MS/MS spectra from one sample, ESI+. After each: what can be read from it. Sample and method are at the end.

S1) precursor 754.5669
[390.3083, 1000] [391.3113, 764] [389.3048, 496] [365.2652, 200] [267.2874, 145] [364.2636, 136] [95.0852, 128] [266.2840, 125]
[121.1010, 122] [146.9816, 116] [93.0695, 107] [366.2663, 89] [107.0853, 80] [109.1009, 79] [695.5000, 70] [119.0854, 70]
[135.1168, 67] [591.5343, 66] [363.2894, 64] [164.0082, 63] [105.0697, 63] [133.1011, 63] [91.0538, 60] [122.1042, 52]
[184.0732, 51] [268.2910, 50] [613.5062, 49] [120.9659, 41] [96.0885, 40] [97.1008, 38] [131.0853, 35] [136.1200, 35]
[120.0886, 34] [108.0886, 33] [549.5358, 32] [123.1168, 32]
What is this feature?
Low-mass fragments fit 135.1168 C10H15+, 133.1011 C10H13+, 121.1010 C9H13+, 119.0854 C9H11+, 109.1009 C8H13+, 107.0853 C8H11+, 105.0697 C8H9+, 95.0852 C7H11+, 93.0695 C7H9+, 91.0538 C7H7+. No confident formula. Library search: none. It comes off at 57.5 min.

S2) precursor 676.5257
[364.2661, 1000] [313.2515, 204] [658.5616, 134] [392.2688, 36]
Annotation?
Best ion formula, uncertain: C37H75NO7P+. It comes off at 57.6 min.

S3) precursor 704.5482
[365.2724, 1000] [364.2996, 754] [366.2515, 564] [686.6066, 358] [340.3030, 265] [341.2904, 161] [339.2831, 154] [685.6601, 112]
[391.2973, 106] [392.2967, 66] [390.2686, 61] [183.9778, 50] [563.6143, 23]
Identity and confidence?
Best ion formula, uncertain: C39H77NO7P+. The selected precursor is its M+2 isotope peak. It comes off at 57.8 min.

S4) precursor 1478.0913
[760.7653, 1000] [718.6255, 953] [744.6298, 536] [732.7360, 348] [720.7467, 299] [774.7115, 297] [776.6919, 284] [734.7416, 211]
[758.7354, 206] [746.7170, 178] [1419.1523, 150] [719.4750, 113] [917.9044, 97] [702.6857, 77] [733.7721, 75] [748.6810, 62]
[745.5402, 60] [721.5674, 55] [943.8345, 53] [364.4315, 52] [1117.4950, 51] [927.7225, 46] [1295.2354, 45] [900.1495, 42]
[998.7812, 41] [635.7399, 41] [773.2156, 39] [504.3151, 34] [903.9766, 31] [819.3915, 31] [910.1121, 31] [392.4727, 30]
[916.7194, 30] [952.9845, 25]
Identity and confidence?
Best ion formula, uncertain: C82H156N2NaO14P2+. This ion alone may not settle the call. Some main peaks are unassigned, so the spectrum may be mixed. It comes off at 57.8 min.

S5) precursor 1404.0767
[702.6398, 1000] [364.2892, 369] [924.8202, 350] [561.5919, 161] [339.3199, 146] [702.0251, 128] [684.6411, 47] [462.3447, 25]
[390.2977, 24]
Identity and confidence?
Best ion formula, uncertain: C78H153N2O14P2+. This ion alone may not settle the call. Some main peaks are unassigned, so the spectrum may be mixed. It comes off at 57.9 min.

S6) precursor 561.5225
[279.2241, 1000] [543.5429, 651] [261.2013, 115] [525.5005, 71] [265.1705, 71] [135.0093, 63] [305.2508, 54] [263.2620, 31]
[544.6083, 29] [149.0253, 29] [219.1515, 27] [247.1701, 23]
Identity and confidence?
Best ion formula, uncertain: C37H69O3+. A better scan would help confirm this. Some main peaks are unassigned, so the spectrum may be mixed. It comes off at 57.9 min.

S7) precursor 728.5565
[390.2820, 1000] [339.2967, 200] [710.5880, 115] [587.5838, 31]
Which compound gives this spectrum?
Composition C41H79NO7P+; not identified further. A better scan would help confirm this. It comes off at 58.0 min.

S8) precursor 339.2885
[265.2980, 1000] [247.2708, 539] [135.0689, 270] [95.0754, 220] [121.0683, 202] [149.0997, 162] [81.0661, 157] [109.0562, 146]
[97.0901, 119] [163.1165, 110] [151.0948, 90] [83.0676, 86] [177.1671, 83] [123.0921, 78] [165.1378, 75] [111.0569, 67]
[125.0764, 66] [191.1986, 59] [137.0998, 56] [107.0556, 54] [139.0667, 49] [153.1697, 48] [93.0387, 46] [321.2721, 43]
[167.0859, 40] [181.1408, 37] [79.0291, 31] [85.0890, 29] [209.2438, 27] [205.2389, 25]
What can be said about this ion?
Composition C21H39O3+; not identified further. A better scan would help confirm this. It comes off at 58.1 min.

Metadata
Sample origin: Homo sapiens
Instrument: LTQ Orbitrap Velos
This injection: treatment: MERS-CoV delta35 mutant infection; method: lipidomics, positive mode; material: Calu-3 2B4 cells; time: 0 hours
Title: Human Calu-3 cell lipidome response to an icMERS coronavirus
